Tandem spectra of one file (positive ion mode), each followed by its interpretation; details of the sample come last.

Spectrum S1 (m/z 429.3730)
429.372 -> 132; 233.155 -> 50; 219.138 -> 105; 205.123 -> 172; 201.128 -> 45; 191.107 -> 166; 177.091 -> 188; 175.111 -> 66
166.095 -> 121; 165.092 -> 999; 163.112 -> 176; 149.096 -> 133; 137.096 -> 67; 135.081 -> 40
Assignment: C29H49O2+; most likely C29H48O2 as [M+H]+. No structure assigned. Class: Prenol lipids. Elutes at 601 s.
Annotated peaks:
  429.372 C29H49O2+ precursor
  233.155 C15H21O2+
  219.138 C14H19O2+
  205.123 C13H17O2+
  201.128 C14H17O+
  191.107 C12H15O2+
  177.091 C11H13O2+
  165.092 C10H13O2+
  163.112 C11H15O+
  149.096 C10H13O+
  137.096 C9H13O+
  135.081 C9H11O+
Ranked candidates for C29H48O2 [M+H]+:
  C=C(C)CCCC(C)CCCC(C)CCCC1(C)CCc2c(C)c(O)c(C)c(C)c2O1 30%
  C=C(C)C(CCC(C)CCCC(C)C)CCC1(C)CCc2c(C)c(O)c(C)c(C)c2O1 3%
  other 67%

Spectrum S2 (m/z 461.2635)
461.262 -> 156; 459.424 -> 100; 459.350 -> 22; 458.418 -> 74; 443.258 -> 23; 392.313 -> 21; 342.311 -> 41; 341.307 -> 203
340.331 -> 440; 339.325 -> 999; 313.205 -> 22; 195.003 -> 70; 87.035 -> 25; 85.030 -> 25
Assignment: Tentative composition C21H43NaO7P+. Some main peaks are unassigned, so the spectrum may be mixed. Elutes at 469 s.

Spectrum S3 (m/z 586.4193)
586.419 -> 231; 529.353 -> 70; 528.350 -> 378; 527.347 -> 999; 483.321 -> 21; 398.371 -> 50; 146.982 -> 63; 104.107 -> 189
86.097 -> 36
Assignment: Probably LPC O-22:1, C30H62NO6P, as [M+Na]+. Elutes at 511 s.
Annotated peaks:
  586.419 C30H62NNaO6P+ precursor
  527.347 C27H53NaO6P+
  146.982 C2H5NaO4P+
  104.107 C5H14NO+

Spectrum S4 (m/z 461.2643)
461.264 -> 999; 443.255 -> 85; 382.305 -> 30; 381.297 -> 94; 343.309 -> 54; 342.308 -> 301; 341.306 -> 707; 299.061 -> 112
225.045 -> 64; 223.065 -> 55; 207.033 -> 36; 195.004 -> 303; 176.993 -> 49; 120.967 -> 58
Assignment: The ion is C21H43NaO7P+. Elutes at 465 s.

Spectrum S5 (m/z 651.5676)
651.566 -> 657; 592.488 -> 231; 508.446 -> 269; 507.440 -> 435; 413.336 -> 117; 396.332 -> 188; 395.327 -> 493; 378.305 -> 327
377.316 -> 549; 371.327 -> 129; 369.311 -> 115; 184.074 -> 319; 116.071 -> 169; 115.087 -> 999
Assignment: Small ions: 116.071 C5H10NO2+, 115.087 C5H11N2O+. Elutes at 564 s.

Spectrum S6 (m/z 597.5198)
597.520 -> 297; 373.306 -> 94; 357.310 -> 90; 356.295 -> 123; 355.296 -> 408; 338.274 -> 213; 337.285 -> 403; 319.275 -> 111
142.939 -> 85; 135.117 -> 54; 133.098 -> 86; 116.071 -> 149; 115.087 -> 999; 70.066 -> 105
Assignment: C35H69N2O5+; most likely C35H68N2O5 as [M+H]+. No structure assigned. Class: Carboxylic acids and derivatives. Elutes at 526 s.
Annotated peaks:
  597.520 C35H69N2O5+ precursor
  373.306 C20H41N2O4+
  355.296 C20H39N2O3+
  337.285 C20H37N2O2+
  319.275 C20H35N2O+
  135.117 C10H15+
  133.098 C5H13N2O2+
  116.071 C5H10NO2+
  115.087 C5H11N2O+
Ranked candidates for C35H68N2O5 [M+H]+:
  CCCCCCCCCCCCC(CC(=O)NC(CCCN)C(=O)O)OC(=O)CCCCCCCCCCCC(C)C (in silico) 7%
  CC(C)CCCCCCCCCCCC(=O)OC(CCCCCCCCCC(C)C)CC(=O)NC(CCCN)C(=O)O (in silico) 5%
  other 88%

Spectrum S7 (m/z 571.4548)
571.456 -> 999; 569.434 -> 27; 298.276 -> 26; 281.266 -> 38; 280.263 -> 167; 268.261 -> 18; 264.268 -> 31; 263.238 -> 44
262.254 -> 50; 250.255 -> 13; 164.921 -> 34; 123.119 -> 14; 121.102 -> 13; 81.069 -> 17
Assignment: Small ions: 121.102 C9H13+, 81.069 C6H9+. Elutes at 565 s.

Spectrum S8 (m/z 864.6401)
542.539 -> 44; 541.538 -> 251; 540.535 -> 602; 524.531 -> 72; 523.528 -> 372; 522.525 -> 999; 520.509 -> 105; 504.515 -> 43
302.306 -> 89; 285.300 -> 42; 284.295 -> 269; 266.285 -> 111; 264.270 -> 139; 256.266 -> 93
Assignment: Tentatively the lipid Hex2Cer 34:0;O2 (C46H89NO13, [M+H]+). Elutes at 580 s.
Annotated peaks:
  540.535 C34H70NO3+
  522.525 C34H68NO2+
  520.509 C34H66NO2+
  504.515 C34H66NO+
  302.306 C18H40NO2+
  284.295 C18H38NO+
  266.285 C18H36N+
  264.270 C18H34N+

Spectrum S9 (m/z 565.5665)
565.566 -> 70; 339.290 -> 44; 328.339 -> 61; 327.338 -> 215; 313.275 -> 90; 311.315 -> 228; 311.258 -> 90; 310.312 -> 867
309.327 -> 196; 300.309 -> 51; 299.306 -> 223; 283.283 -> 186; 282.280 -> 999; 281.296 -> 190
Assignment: [M+H]+ of C36H72N2O2; probably N-[2-(hexadecanoylamino)ethyl]octadecanamide, CCCCCCCCCCCCCCCCCC(=O)NCCNC(=O)CCCCCCCCCCCCCCC or a near isomer. Elutes at 591 s.
Annotated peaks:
  565.566 C36H73N2O2+ precursor
  327.338 C20H43N2O+
  310.312 C20H40NO+
  309.327 C20H41N2+
  299.306 C18H39N2O+
  282.280 C18H36NO+
  281.296 C18H37N2+
Ranked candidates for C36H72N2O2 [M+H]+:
  N-[2-(hexadecanoylamino)ethyl]octadecanamide, CCCCCCCCCCCCCCCCCC(=O)NCCNC(=O)CCCCCCCCCCCCCCC 73%
  other 27%

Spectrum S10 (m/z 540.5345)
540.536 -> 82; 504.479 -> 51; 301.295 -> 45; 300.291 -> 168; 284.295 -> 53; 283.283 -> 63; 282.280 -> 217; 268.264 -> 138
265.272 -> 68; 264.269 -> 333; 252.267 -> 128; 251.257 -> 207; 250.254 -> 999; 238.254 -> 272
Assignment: Tentative composition C34H70NO3+. Elutes at 603 s.
Annotated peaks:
  540.536 C34H70NO3+ precursor
  300.291 C18H38NO2+
  284.295 C18H38NO+
  282.280 C18H36NO+
  268.264 C17H34NO+
  264.269 C18H34N+
  250.254 C17H32N+
  238.254 C16H32N+

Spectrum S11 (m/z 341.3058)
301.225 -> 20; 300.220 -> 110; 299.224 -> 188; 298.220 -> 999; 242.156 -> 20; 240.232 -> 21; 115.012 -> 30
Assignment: Tentative composition C21H41O3+. This scan alone may not settle the call. Some main peaks are unassigned, so the spectrum may be mixed. Elutes at 516 s.

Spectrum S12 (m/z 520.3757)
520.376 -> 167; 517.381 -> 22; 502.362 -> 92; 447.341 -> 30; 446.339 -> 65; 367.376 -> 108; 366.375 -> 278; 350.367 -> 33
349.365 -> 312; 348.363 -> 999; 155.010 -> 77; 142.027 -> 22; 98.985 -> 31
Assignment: Probably LPE O-22:2, C27H54NO6P, as [M+H]+. Elutes at 485 s.
Annotated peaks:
  520.376 C27H55NO6P+ precursor
  446.339 C24H49NO4P+
  366.375 C24H48NO+
  348.363 C24H46N+
  155.010 C3H8O5P+

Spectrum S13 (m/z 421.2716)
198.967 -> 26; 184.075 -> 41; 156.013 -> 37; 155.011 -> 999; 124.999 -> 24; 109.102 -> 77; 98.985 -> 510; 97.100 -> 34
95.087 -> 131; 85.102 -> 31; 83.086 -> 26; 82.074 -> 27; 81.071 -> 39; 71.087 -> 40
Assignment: Tentative composition C21H42O6P+. Elutes at 467 s.
Annotated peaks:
  155.011 C3H8O5P+
  109.102 C8H13+
  98.985 H4O4P+
  95.087 C7H11+
Ranked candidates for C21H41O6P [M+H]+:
  CPA(18:0/0:0), CCCCCCCCCCCCCCCCCC(=O)OCC1COP(=O)(O)O1 23%
  other 77%

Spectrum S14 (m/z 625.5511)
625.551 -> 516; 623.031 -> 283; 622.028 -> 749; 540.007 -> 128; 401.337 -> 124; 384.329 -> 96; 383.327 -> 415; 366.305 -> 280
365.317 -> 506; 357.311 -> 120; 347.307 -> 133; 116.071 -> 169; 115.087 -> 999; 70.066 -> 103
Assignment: C37H73N2O5+; most likely C37H72N2O5 as [M+H]+. No structure assigned. Class: Carboxylic acids and derivatives. Elutes at 548 s.
Annotated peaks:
  625.551 C37H73N2O5+ precursor
  401.337 C22H45N2O4+
  383.327 C22H43N2O3+
  365.317 C22H41N2O2+
  357.311 C20H41N2O3+
  116.071 C5H10NO2+
  115.087 C5H11N2O+
  70.066 C4H8N+
Ranked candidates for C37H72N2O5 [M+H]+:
  Ornithine-containing lipid, CC(C)CCCCCCCCCCCC(=O)OC(CCCCCCCCCCCC(C)C)CC(=O)NC(CCCN)C(=O)O 15%
  CCCCCCCCCCCCCCC(CC(=O)NC(CCCN)C(=O)O)OC(=O)CCCCCCCCCCCC(C)C (in silico) 3%
  other 82%

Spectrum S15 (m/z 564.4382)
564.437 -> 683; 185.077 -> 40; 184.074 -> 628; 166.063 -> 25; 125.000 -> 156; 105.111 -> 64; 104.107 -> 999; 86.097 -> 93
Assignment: Tentatively the lipid LPC O-22:1 (C30H62NO6P, [M+H]+). Elutes at 511 s.
Annotated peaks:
  564.437 C30H63NO6P+ precursor
  184.074 C5H15NO4P+
  125.000 C2H6O4P+
  104.107 C5H14NO+
  86.097 C5H12N+

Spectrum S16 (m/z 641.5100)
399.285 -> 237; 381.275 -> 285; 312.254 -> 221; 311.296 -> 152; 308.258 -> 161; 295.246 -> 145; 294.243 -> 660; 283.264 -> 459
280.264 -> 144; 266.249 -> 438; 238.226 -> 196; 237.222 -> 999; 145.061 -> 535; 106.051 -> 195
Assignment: Tentatively Topostin D (D640), CCCCCCCCCCCCCC(CC(=O)NCC(=O)NC(CO)C(=O)O)OC(=O)CCCCCCCCCCCC(C)C or a related isomer (C36H68N2O7, [M+H]+). Class: Carboxylic acids and derivatives. Elutes at 598 s.
Annotated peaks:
  399.285 C21H39N2O5+
  381.275 C21H37N2O4+
  312.254 C18H34NO3+
  311.296 C20H39O2+
  308.258 C19H34NO2+
  294.243 C18H32NO2+
  283.264 C18H35O2+
  280.264 C18H34NO+
  266.249 C17H32NO+
  237.222 C16H29O+
  145.061 C5H9N2O3+
  106.051 C3H8NO3+
Ranked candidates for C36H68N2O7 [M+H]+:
  CCCCCCCCCCCCCC(=O)OC(CCCCCCCC)CCCCCCCC(=O)NCC(=O)NC(CO)C(=O)O 10%
  NAGlySer 15:0/16:0, CCCCCCCCCCCCCCC(=O)OC(CCCCCCCC)CCCCCCC(=O)NCC(=O)NC(CO)C(=O)O 8%
  CC(C)CCCCCCCCCCCC(=O)OC(CCCCCCCCCCC(C)C)CC(=O)NCC(=O)NC(CO)C(=O)O 7%
  Topostin D (D640), CCCCCCCCCCCCCC(CC(=O)NCC(=O)NC(CO)C(=O)O)OC(=O)CCCCCCCCCCCC(C)C 4%
  other 71%

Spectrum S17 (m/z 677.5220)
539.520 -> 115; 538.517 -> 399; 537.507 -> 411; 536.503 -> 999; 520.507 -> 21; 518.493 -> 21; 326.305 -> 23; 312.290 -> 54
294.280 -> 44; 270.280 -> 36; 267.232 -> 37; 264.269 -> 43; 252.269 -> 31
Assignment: C38H74KN2O5+; most likely C38H74N2O5 as [M+K]+. No structure assigned. Another ion of the same compound would help confirm this. Elutes at 555 s.
Annotated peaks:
  536.503 C34H66NO3+
  312.290 C19H38NO2+
  294.280 C19H36NO+
  264.269 C18H34N+

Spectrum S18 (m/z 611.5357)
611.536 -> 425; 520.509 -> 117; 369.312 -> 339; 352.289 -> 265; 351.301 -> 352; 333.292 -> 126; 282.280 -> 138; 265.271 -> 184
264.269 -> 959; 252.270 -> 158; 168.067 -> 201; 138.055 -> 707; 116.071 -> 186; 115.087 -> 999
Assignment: Tentative composition C36H71N2O5+. Elutes at 539 s.
Annotated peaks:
  611.536 C36H71N2O5+ precursor
  520.509 C34H66NO2+
  369.312 C21H41N2O3+
  351.301 C21H39N2O2+
  333.292 C21H37N2O+
  282.280 C18H36NO+
  264.269 C18H34N+
  252.270 C17H34N+
  168.067 C8H10NO3+
  138.055 C7H8NO2+
  116.071 C5H10NO2+
  115.087 C5H11N2O+
Ranked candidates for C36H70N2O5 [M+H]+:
  CCCCCCCCCCCCCC(CC(=O)NC(CCCN)C(=O)O)OC(=O)CCCCCCCCCCCC(C)C (in silico) 8%
  CC(C)CCCCCCCCCCCC(=O)OC(CCCCCCCCCCC(C)C)CC(=O)NC(CCCN)C(=O)O (in silico) 6%
  other 86%

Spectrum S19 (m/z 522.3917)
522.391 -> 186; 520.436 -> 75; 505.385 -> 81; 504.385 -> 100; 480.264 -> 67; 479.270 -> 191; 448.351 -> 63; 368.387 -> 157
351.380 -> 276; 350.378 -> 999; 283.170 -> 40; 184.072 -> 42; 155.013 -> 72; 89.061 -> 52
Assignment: Probably LPE O-22:1, C27H56NO6P, as [M+H]+. This scan alone may not settle the call. Elutes at 523 s.
Annotated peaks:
  522.391 C27H57NO6P+ precursor
  504.385 C27H55NO5P+
  350.378 C24H48N+

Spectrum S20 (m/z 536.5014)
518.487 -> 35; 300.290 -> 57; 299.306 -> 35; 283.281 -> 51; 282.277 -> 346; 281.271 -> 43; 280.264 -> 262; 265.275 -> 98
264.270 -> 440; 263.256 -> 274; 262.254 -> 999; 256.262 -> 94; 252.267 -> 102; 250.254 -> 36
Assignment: Tentative composition C34H66NO3+. Another ion of the same compound would help confirm this. Elutes at 618 s.
Annotated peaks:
  300.290 C18H38NO2+
  280.264 C18H34NO+
  264.270 C18H34N+
  262.254 C18H32N+

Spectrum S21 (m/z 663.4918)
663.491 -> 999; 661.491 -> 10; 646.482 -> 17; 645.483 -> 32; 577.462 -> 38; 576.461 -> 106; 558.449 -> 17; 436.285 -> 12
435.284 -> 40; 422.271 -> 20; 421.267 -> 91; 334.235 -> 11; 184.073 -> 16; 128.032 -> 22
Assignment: Tentatively Topostin D (D640), CCCCCCCCCCCCCC(CC(=O)NCC(=O)NC(CO)C(=O)O)OC(=O)CCCCCCCCCCCC(C)C or a related isomer (C36H68N2O7, [M+Na]+). Class: Carboxylic acids and derivatives. Elutes at 594 s.
Annotated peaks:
  663.491 C36H68N2NaO7+ precursor
  645.483 C36H66N2NaO6+
  558.449 C33H61NNaO4+
  435.284 C22H40N2NaO5+
  421.267 C21H38N2NaO5+
  334.235 C18H33NNaO3+
  128.032 C3H7NNaO3+
Ranked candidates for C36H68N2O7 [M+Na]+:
  CC(C)CCCCCCCCCCCC(=O)OC(CCCCCCCCCCC(C)C)CC(=O)NCC(=O)NC(CO)C(=O)O 30%
  Topostin D (D640), CCCCCCCCCCCCCC(CC(=O)NCC(=O)NC(CO)C(=O)O)OC(=O)CCCCCCCCCCCC(C)C 11%
  NAGlySer 15:0/16:0, CCCCCCCCCCCCCCC(=O)OC(CCCCCCCC)CCCCCCC(=O)NCC(=O)NC(CO)C(=O)O 4%
  CC(C)CCCCCCCCCCCC(CC(=O)NCC(=O)NC(CO)C(=O)O)OC(=O)CCCCCCCCCCC(C)C (in silico) 3%
  other 52%

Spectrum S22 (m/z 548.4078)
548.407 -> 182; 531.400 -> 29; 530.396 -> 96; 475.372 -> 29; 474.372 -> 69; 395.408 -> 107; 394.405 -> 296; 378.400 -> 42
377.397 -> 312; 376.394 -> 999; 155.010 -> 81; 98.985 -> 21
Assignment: Probably LPE O-24:2, C29H58NO6P, as [M+H]+. Elutes at 526 s.
Annotated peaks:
  548.407 C29H59NO6P+ precursor
  530.396 C29H57NO5P+
  474.372 C26H53NO4P+
  394.405 C26H52NO+
  376.394 C26H50N+
  155.010 C3H8O5P+

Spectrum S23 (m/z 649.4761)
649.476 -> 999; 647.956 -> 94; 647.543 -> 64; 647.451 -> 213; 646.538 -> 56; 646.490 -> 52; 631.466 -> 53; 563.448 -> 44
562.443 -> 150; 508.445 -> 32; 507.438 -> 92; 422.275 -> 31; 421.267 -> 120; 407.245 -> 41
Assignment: C35H66N2NaO7+; most likely C35H66N2O7 as [M+Na]+. No structure assigned. Class: Carboxylic acids and derivatives. This scan alone may not settle the call. Elutes at 585 s.
Annotated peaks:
  649.476 C35H66N2NaO7+ precursor
  631.466 C35H64N2NaO6+
  562.443 C32H61NNaO5+
  421.267 C21H38N2NaO5+
Ranked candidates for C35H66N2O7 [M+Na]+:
  CCCCCCCCCCCCCCC(=O)OC(CCCCCCC)CCCCCCC(=O)NCC(=O)NC(CO)C(=O)O 8%
  CC(C)CCCCCCCCCCCC(=O)OC(CCCCCCCCCC(C)C)CC(=O)NCC(=O)NC(CO)C(=O)O (in silico) 6%
  NAGlySer 14:0/16:0, CCCCCCCCCCCCCC(=O)OC(CCCCCCCC)CCCCCCC(=O)NCC(=O)NC(CO)C(=O)O 6%
  CC(C)CCCCCCCCCCC(=O)OC(CCCCCCCCCCC(C)C)CC(=O)NCC(=O)NC(CO)C(=O)O (in silico) 4%
  other 76%

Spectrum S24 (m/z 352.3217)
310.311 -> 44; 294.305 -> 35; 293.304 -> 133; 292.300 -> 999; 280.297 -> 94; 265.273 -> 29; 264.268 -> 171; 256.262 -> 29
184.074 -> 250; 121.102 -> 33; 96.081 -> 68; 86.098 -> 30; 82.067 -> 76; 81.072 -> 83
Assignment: Tentatively the lipid Cer 22:1;O2 (C22H43NO3, [M+H-H2O]+). Elutes at 468 s.
Annotated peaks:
  310.311 C20H40NO+
  292.300 C20H38N+
  264.268 C18H34N+
  96.081 C6H10N+

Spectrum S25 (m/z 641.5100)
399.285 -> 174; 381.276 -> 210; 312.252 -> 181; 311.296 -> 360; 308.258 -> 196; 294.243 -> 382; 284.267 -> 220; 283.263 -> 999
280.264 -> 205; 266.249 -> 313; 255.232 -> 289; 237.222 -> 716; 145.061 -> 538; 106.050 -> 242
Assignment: Tentatively Topostin D (D640), CCCCCCCCCCCCCC(CC(=O)NCC(=O)NC(CO)C(=O)O)OC(=O)CCCCCCCCCCCC(C)C or a related isomer (C36H68N2O7, [M+H]+). Class: Carboxylic acids and derivatives. Elutes at 599 s.
Annotated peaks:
  399.285 C21H39N2O5+
  381.276 C21H37N2O4+
  311.296 C20H39O2+
  308.258 C19H34NO2+
  294.243 C18H32NO2+
  283.263 C18H35O2+
  280.264 C18H34NO+
  266.249 C17H32NO+
  255.232 C16H31O2+
  237.222 C16H29O+
  145.061 C5H9N2O3+
  106.050 C3H8NO3+
Ranked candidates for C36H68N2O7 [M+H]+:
  CCCCCCCCCCCCCC(=O)OC(CCCCCCCC)CCCCCCCC(=O)NCC(=O)NC(CO)C(=O)O 10%
  NAGlySer 15:0/16:0, CCCCCCCCCCCCCCC(=O)OC(CCCCCCCC)CCCCCCC(=O)NCC(=O)NC(CO)C(=O)O 8%
  CC(C)CCCCCCCCCCCC(=O)OC(CCCCCCCCCCC(C)C)CC(=O)NCC(=O)NC(CO)C(=O)O 7%
  Topostin D (D640), CCCCCCCCCCCCCC(CC(=O)NCC(=O)NC(CO)C(=O)O)OC(=O)CCCCCCCCCCCC(C)C 4%
  other 71%

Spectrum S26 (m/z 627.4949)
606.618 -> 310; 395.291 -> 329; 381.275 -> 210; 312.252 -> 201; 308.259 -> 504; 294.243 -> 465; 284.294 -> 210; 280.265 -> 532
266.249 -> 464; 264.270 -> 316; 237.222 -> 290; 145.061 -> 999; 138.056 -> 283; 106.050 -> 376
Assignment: Tentatively CCCCCCCCCCCCCCCCCC(=O)OC(CCCCC)CCCCCC(=O)NCC(=O)NC(CO)C(=O)O or a related isomer (C35H66N2O7, [M+H]+). Class: Carboxylic acids and derivatives. Elutes at 581 s.
Annotated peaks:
  395.291 C22H39N2O4+
  381.275 C21H37N2O4+
  308.259 C19H34NO2+
  294.243 C18H32NO2+
  284.294 C18H38NO+
  280.265 C18H34NO+
  266.249 C17H32NO+
  264.270 C18H34N+
  237.222 C16H29O+
  145.061 C5H9N2O3+
  138.056 C7H8NO2+
  106.050 C3H8NO3+

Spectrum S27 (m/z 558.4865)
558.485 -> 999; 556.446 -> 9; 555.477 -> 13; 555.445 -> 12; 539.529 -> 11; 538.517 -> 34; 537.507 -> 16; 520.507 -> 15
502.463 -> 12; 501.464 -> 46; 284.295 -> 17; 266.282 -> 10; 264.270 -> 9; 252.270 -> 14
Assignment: The ion is C34H65NNaO3+. Another ion of the same compound would help confirm this. Elutes at 613 s.

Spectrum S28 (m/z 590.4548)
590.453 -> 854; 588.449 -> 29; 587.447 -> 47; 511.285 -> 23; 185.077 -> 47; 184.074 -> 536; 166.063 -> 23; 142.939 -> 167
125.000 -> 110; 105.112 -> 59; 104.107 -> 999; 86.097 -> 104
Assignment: Tentatively the lipid LPC O-24:2 (C32H64NO6P, [M+H]+). Elutes at 529 s.
Annotated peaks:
  184.074 C5H15NO4P+
  125.000 C2H6O4P+
  104.107 C5H14NO+
  86.097 C5H12N+

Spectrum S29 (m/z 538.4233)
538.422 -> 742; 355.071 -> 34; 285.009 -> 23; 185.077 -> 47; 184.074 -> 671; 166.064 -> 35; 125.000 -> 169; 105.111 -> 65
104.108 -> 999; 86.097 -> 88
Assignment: Tentatively the lipid LPC O-20:0 (C28H60NO6P, [M+H]+). Elutes at 503 s.
Annotated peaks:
  538.422 C28H61NO6P+ precursor
  184.074 C5H15NO4P+
  125.000 C2H6O4P+
  104.108 C5H14NO+
  86.097 C5H12N+

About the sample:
Organism or sample type: Homo sapiens
Mass spectrometer: maXis
Study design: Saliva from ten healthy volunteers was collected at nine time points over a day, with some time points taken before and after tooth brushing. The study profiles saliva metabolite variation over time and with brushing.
Sample: treatment: before tooth brushing; extract: methanol; time: time point 1; material: saliva
Title: SEED - Saliva Metabolomics
